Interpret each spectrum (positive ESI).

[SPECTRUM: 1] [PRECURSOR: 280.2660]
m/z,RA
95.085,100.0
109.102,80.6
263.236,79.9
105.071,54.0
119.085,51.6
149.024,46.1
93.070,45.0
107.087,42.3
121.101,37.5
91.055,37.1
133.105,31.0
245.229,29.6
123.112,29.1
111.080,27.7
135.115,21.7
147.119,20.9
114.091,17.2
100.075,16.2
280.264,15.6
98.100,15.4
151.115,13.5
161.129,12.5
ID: A weak lead: FA 18:2 amide, C18H33NO, [M+H]+. Estimated probability 0.76. Retention 6.4 min.
Fragment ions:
280.264: C18H34NO+ precursor
263.236: C18H31O+ (loss of NH3)
245.229: C18H29+ (loss of H2O + NH3)
147.119: C11H15+ (loss of C7H19NO)
121.101: C9H13+ (loss of C9H21NO)
119.085: C9H11+ (loss of C9H23NO)
114.091: C6H12NO+ (loss of C12H22)
111.080: C7H11O+ (loss of C11H23N)
109.102: C8H13+ (loss of C10H21NO)
107.087: C8H11+ (loss of C10H23NO)
105.071: C8H9+ (loss of C10H25NO)
100.075: C5H10NO+ (loss of C13H24)
95.085: C7H11+ (loss of C11H23NO)
93.070: C7H9+ (loss of C11H25NO)
91.055: C7H7+ (loss of C11H27NO)

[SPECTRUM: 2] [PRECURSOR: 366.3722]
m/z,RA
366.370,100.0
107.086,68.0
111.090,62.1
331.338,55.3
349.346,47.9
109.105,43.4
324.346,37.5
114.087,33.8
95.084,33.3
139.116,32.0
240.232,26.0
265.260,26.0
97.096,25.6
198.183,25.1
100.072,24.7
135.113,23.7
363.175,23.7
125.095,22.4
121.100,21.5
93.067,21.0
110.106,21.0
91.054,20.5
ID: Ion formula probably C24H48NO+. Some main peaks are unassigned, so the spectrum may be mixed. Retention 8.6 min.

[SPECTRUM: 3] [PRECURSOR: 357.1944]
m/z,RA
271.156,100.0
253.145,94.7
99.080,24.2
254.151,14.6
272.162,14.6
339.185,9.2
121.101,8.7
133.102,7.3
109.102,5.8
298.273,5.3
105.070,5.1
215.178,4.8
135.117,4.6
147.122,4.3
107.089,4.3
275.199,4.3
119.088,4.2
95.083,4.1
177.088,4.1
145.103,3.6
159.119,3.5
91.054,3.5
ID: By mass alone: 109.102 C8H13+. Tentative formulas, best first: C17H30N2O4P+ (score 0.48, explains 84%); C19H25N4O3+ (score 0.29, explains 81%). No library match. Retention 4.7 min.

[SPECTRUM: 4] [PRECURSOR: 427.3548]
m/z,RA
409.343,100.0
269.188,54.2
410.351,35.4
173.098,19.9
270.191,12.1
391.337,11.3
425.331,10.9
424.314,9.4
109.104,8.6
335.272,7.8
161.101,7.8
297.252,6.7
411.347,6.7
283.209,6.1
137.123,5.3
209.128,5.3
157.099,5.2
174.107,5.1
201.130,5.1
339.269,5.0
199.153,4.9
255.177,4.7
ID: Precursor loses H2O to 409.343. Tentative formulas, best first: C24H47N2O4+ (score 0.87, explains 54%). If right, neutral C24H46N2O4, [M+H]+. If C24H47N2O4+: assigned ions: 409.343 C24H45N2O3+, 297.252 C17H33N2O2+, 269.188 C14H25N2O3+, 209.128 C11H17N2O2+, 173.098 C12H13O+, 157.099 C7H13N2O2+. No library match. Retention 8.4 min.

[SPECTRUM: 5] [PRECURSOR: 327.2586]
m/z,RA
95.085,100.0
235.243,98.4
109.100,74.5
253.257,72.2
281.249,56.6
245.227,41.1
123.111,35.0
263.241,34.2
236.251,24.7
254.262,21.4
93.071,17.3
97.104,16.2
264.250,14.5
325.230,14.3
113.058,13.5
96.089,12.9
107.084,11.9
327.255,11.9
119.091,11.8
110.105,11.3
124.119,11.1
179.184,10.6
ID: Likely formula C19H34O4 ([M+H]+, ion C19H35O4+). Estimated probability 0.78. Retention 6.8 min.
Fragment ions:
327.255: C19H35O4+ precursor
281.249: C18H33O2+ (loss of CH2O2)
245.227: C18H29+ (loss of CH6O4)
235.243: C17H31+ (loss of C2H4O4)
113.058: C6H9O2+
109.100: C8H13+
95.085: C7H11+
93.071: C7H9+

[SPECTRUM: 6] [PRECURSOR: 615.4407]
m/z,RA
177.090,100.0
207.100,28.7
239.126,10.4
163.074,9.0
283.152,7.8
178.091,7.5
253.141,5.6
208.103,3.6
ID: Ion formula probably C30H59N6O7+. Estimated probability 0.51. Retention 8.3 min.

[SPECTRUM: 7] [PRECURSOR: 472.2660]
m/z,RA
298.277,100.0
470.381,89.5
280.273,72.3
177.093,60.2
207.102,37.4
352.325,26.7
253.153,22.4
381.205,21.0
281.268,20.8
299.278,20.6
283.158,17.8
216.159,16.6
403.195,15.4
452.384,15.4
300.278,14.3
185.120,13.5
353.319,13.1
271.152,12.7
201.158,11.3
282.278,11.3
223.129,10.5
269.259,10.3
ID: Formula: undetermined. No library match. Retention 5.4 min.

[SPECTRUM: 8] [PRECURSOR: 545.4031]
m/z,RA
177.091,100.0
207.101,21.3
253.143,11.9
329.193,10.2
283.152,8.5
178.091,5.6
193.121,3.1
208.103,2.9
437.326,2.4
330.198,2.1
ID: Tentative formulas, best first: C30H58O6P+ (score 0.13, explains 97%); C29H57N2O5S+ (score 0.09, explains 97%). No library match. Retention 7.7 min.

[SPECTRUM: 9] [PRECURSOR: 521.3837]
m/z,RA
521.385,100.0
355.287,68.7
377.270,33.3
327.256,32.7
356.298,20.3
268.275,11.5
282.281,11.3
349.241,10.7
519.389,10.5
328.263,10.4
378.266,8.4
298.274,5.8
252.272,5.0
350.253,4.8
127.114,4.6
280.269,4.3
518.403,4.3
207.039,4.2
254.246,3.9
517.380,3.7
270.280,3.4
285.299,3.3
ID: Likely formula C29H54O6 ([M+Na]+, ion C29H54NaO6+). Class: Glycerolipids. Estimated probability 0.79. Retention 8.7 min.
Fragment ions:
521.385: C29H54NaO6+ precursor
377.270: C21H38NaO4+ (loss of C8H16O2)
355.287: C21H39O4+ (loss of C8H15NaO2)
327.256: C19H35O4+ (loss of C10H19NaO2)
127.114: C8H15O+

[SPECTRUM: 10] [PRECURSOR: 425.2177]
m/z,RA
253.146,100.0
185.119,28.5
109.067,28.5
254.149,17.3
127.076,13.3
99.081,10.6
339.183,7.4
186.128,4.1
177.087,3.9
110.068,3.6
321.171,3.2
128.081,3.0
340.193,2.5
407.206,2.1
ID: By mass alone: 109.067 C7H9O+. Formula: undetermined. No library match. Retention 5.0 min.

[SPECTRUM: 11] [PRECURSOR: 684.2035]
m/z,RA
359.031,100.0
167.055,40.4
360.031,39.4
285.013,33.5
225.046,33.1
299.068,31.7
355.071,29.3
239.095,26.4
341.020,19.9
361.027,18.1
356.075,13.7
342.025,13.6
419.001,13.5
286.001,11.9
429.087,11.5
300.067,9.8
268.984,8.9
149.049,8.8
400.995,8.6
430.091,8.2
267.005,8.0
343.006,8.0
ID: Likely siloxane background ion. Estimated probability 0.95. Retention 9.9 min.

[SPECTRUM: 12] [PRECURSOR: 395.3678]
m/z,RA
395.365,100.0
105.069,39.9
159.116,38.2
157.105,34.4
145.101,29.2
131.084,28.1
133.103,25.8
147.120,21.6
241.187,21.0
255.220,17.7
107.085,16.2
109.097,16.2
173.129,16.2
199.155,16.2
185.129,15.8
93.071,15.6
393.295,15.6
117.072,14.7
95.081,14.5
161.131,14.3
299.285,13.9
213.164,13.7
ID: Composition C29H47+; not identified further. A better scan would help confirm this. Retention 8.2 min.

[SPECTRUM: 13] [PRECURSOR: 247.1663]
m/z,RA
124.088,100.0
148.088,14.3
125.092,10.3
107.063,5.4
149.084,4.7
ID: Ion formula probably C12H19N6+. Estimated probability 0.74. Retention 9.6 min.
Fragment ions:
149.084: C7H9N4+ (loss of C5H10N2)
148.088: C8H10N3+ (loss of C4H9N3)
124.088: C6H10N3+ (loss of C6H9N3)

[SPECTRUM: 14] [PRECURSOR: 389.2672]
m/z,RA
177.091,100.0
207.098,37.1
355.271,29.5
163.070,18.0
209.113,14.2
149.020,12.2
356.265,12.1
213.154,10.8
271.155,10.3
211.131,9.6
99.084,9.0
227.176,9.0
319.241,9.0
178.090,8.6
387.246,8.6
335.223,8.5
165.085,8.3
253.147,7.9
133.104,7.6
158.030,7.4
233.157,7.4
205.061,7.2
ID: Ion formula probably C24H37O4+. The call may need more than this one scan. Some main peaks are unassigned, so the spectrum may be mixed. Retention 3.8 min.

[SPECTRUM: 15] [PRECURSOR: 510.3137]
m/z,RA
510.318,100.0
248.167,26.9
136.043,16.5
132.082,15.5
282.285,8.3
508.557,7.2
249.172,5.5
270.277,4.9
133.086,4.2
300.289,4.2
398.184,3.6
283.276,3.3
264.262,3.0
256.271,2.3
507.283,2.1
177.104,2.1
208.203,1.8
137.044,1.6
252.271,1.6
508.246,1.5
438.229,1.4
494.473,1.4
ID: [M+H]+ of C33H39N3O2; best candidate, uncertain: Cyasorb, CCCCCCCCOc1ccc(-c2nc(-c3ccc(C)cc3C)nc(-c3ccc(C)cc3C)n2)c(O)c1. Retention 9.3 min.

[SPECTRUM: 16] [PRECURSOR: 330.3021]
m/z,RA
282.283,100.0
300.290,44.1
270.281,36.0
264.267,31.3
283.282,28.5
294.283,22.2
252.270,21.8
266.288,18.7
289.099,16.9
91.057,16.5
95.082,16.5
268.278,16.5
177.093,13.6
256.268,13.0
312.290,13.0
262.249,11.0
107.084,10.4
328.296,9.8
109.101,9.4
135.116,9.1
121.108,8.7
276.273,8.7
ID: Ion formula probably C19H40NO3+. Retention 5.3 min.

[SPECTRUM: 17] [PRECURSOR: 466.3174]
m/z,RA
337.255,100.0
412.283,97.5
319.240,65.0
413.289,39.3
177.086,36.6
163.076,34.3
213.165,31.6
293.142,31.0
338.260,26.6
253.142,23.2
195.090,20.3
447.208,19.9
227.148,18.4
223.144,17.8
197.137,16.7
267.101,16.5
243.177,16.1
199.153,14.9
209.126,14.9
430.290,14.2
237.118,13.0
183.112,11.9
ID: Tentatively glycocholic acid, CC(CCC(=O)NCC(=O)O)C1CCC2C3C(O)CC4CC(O)CCC4(C)C3CC(O)C12C or a related isomer (C26H43NO6, [M+H]+). Class: Steroids and steroid derivatives. Estimated probability 0.61. Retention 3.7 min.
Fragment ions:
412.283: C26H38NO3+ (loss of 3 H2O)
337.255: C24H33O+ (loss of C2H11NO5)
319.240: C24H31+ (loss of C2H13NO6)
293.142: C16H21O5+ (loss of C10H23NO)
253.142: C14H21O4+
243.177: C17H23O+
213.165: C16H21+
163.076: C10H11O2+

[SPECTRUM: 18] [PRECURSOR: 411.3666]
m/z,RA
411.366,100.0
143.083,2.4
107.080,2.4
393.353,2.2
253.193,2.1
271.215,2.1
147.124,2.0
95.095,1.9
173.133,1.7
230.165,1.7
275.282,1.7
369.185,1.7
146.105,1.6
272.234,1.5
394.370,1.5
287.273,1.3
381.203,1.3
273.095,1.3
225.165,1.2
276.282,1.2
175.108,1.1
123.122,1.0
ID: Ion formula probably C29H47O+. A better scan would help confirm this. Retention 9.4 min.

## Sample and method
Study organism: Actinomyces
MS platform: micrOTOF-Q II
Treatment: monoculture
Title: Marine Actinos including LomC and Lym standards
